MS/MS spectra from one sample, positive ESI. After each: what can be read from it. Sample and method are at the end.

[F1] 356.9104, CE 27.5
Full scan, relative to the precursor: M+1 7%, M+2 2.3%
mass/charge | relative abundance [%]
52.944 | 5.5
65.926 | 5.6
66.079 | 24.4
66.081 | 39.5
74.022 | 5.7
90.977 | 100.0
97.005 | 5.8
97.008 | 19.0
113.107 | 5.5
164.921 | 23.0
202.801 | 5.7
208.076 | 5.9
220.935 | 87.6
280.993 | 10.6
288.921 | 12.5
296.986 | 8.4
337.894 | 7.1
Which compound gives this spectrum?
Reads as inorganic or metal-containing ion. Observed at 33.5 min.

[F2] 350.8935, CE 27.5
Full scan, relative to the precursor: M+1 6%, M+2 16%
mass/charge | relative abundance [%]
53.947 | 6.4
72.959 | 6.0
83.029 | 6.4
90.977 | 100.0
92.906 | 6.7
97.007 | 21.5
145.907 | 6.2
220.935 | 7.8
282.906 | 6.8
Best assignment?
Reads as inorganic or metal-containing ion. Observed at 33.5 min.

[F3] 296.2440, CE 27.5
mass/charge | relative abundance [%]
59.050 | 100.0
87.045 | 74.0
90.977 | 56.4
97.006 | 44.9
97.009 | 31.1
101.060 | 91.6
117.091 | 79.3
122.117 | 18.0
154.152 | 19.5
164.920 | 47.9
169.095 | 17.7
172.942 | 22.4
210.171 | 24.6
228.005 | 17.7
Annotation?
Fragments with one fitting formula: 87.045 C4H7O2+, 59.050 C3H7O+. The spectrum may be mixed. Observed at 33.5 min.

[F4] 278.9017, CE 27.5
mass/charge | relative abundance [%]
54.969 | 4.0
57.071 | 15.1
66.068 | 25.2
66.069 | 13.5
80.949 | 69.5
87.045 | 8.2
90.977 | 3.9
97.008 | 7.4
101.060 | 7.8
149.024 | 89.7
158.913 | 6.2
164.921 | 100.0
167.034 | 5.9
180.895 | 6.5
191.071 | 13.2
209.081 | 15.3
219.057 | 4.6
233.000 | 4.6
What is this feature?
Fragments with one fitting formula: 57.071 C4H9+. The spectrum may be mixed. Observed at 33.5 min.

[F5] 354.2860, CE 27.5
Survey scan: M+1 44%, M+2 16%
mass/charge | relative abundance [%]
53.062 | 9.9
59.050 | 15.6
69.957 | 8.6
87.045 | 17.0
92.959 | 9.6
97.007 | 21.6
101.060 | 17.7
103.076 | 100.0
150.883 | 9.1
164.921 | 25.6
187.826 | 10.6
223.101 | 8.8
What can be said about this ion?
Fragments with one fitting formula: 103.076 C5H11O2+, 101.060 C5H9O2+, 87.045 C4H7O2+, 59.050 C3H7O+. Observed at 33.5 min.

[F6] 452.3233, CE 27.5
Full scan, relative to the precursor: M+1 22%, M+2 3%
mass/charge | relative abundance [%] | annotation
89.060 | 61.9 | C4H9O2+
97.007 | 20.7 | 
107.071 | 14.3 | C4H11O3+
145.123 | 66.6 | C8H17O2+
149.118 | 13.7 | C7H17O3+
155.071 | 67.2 | C8H11O3+
157.086 | 17.3 | C8H13O3+
163.133 | 100.0 | C8H19O3+
164.921 | 19.0 | 
173.081 | 9.1 | C8H13O4+
217.107 | 49.3 | C10H17O5+
227.752 | 10.0 | 
255.160 | 15.7 | 
261.134 | 15.7 | 
294.955 | 9.0 | 
317.196 | 39.6 | 
340.805 | 9.0 | 
418.193 | 9.3 | 
Which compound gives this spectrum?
Tentatively Bis[2-(2-butoxyethoxy)ethyl] hexandioate, CCCCOCCOCCOC(=O)CCCCC(=O)OCCOCCOCCCC (C22H42O8, [M+NH4]+). Observed at 33.5 min.
Structure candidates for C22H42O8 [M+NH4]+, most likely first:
  Bis[2-(2-butoxyethoxy)ethyl] hexandioate, CCCCOCCOCCOC(=O)CCCCC(=O)OCCOCCOCCCC 0.67
  bis[2-(2-butoxyethoxy)ethyl] 2-propylpropanedioate, CCCCOCCOCCOC(=O)C(CCC)C(=O)OCCOCCOCCCC 0.03
  not listed 0.30

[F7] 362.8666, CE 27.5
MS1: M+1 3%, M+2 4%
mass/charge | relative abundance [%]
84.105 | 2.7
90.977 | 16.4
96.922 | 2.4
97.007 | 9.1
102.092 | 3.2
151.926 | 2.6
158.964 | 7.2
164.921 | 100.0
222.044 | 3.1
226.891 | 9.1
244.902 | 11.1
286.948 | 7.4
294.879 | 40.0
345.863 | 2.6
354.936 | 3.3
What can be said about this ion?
Reads as inorganic or metal-containing ion. Observed at 33.5 min.

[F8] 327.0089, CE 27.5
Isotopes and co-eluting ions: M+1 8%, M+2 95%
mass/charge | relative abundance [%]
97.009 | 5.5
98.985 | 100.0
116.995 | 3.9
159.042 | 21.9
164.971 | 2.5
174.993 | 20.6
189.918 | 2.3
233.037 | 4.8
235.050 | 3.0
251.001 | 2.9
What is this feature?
Tentative composition C9H19Cl3O4P+. Observed at 33.5 min.

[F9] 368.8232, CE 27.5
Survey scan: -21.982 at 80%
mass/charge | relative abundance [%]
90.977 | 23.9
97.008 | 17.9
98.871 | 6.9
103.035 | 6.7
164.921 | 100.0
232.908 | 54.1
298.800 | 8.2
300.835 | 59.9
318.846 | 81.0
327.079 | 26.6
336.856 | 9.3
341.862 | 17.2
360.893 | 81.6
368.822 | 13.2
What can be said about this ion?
Reads as inorganic or metal-containing ion. Observed at 33.5 min.

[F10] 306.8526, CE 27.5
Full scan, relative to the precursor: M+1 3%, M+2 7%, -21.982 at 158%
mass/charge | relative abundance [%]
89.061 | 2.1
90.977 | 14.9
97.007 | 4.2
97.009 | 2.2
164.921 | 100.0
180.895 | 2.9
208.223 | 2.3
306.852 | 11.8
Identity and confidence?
Reads as inorganic or metal-containing ion. Observed at 33.5 min.

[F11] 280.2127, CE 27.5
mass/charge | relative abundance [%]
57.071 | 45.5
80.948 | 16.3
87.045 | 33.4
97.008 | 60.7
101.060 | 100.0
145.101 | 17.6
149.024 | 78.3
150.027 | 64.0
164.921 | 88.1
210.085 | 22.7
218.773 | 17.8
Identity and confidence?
Fragments with one fitting formula: 57.071 C4H9+. The spectrum may be mixed. Observed at 33.5 min.

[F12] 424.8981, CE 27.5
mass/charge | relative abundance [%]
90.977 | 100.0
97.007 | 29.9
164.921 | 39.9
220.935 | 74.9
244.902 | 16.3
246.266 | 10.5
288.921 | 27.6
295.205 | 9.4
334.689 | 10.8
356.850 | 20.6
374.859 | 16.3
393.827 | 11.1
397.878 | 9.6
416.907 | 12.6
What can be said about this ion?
Reads as inorganic or metal-containing ion. This scan alone may not settle the call. The spectrum may be mixed. Observed at 33.5 min.

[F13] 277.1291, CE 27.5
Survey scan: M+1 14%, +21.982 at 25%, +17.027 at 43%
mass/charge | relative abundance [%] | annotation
66.051 | 49.9 | 
76.984 | 4.3 | 
87.894 | 5.0 | 
97.006 | 13.1 | 
97.009 | 8.6 | 
106.858 | 4.7 | 
133.050 | 10.0 | C5H9O4+
157.050 | 100.0 | C7H9O4+
175.893 | 4.4 | 
185.046 | 4.8 | 
190.988 | 4.7 | 
217.107 | 6.3 | C10H17O5+ loss of C2H4O2
241.243 | 4.8 | 
277.125 | 5.9 | 
What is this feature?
Tentatively Triethyl citrate, CCOC(=O)CC(O)(CC(=O)OCC)C(=O)OCC (C12H20O7, [M+H]+). Observed at 33.5 min.
Structure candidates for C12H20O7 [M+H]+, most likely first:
  Triethyl citrate, CCOC(=O)CC(O)(CC(=O)OCC)C(=O)OCC 0.56
  diethyl 3-hydroxy-3-(2-methoxyacetyl)pentanedioate, CCOC(=O)CC(O)(CC(=O)OCC)C(=O)COC 0.05
  not listed 0.39

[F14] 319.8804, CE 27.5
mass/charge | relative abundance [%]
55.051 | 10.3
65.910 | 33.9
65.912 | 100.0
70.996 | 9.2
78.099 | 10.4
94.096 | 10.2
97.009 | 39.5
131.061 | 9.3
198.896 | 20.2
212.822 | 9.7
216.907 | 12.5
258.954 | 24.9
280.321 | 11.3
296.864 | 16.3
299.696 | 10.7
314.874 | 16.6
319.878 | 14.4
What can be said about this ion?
Reads as inorganic or metal-containing ion. The spectrum may be mixed. Observed at 33.6 min.

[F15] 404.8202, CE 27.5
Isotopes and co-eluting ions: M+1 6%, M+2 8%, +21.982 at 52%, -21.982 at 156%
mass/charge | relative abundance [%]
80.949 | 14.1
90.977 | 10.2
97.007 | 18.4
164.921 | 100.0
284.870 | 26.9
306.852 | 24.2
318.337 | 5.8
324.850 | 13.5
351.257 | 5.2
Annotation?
Reads as inorganic or metal-containing ion. Observed at 33.6 min.

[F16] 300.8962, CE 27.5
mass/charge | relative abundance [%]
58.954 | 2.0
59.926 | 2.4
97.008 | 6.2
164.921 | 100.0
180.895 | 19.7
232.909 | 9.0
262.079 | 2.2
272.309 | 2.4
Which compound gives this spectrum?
Reads as inorganic or metal-containing ion. The spectrum may be mixed. Observed at 33.6 min.

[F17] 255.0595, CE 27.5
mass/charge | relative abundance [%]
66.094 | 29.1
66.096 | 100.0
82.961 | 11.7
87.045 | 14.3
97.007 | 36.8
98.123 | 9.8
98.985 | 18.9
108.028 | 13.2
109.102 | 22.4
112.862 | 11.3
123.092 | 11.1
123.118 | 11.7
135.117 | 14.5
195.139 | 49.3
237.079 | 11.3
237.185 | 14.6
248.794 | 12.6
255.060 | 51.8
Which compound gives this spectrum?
Fragments with one fitting formula: 87.045 C4H7O2+. The spectrum may be mixed. Observed at 33.6 min.

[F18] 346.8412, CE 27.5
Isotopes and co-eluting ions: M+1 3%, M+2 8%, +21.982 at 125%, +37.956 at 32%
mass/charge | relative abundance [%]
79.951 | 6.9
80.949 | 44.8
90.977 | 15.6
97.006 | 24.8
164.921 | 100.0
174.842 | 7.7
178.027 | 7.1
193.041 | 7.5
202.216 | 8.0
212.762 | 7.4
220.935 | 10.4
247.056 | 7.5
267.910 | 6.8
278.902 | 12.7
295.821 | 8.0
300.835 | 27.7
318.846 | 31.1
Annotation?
Reads as inorganic or metal-containing ion. Observed at 33.6 min.

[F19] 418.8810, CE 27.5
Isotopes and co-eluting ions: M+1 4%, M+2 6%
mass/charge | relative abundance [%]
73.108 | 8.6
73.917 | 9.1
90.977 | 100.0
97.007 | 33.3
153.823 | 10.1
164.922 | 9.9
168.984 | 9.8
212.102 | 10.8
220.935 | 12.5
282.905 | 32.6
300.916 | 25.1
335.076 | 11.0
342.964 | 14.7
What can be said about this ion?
Reads as inorganic or metal-containing ion. Observed at 33.6 min.

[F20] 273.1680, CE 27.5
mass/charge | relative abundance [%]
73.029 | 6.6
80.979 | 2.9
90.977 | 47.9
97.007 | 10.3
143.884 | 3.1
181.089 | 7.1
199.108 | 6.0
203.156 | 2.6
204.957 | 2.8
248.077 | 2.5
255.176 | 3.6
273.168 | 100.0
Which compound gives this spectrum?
Ion formula C12H26NaO5+; adduct and structure open. This ion alone may not settle the call. The spectrum may be mixed. Observed at 33.6 min.

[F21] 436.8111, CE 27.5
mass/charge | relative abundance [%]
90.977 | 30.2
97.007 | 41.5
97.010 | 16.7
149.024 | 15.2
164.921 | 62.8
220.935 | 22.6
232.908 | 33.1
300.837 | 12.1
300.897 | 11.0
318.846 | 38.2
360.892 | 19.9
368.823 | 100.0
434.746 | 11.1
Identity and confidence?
Reads as inorganic or metal-containing ion. The spectrum may be mixed. Observed at 33.6 min.

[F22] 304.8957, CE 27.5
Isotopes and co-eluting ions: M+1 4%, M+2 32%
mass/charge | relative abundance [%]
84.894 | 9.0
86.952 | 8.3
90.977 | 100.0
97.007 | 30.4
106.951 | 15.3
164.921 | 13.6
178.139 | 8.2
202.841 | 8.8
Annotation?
Reads as inorganic or metal-containing ion. This scan alone may not settle the call. Observed at 33.6 min.

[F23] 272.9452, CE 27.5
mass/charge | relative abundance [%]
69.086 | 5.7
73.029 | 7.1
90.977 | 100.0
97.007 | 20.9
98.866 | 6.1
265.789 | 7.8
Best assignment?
Reads as inorganic or metal-containing ion. This scan alone may not settle the call. The spectrum may be mixed. Observed at 33.6 min.

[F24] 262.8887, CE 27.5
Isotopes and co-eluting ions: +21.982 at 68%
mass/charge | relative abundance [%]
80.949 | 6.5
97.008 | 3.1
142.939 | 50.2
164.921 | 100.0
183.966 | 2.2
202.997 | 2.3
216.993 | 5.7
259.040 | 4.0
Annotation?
Reads as inorganic or metal-containing ion. Observed at 33.6 min.

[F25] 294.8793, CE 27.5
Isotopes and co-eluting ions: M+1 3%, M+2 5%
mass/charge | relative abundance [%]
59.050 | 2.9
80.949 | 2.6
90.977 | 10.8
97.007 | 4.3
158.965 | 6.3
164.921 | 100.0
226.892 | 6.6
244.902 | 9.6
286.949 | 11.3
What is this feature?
Reads as inorganic or metal-containing ion. Observed at 33.6 min.

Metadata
Source: Homo sapiens
MS platform: Thermo Q Exactive Orbitrap
Sample: strain: TERT-hWA; time: day 12; method: hexane phase; reversed phase C18; positive mode; treatment: adipogenic differentiation cocktail; extract: hexane phase; material: Adipocyte spheroids
Project: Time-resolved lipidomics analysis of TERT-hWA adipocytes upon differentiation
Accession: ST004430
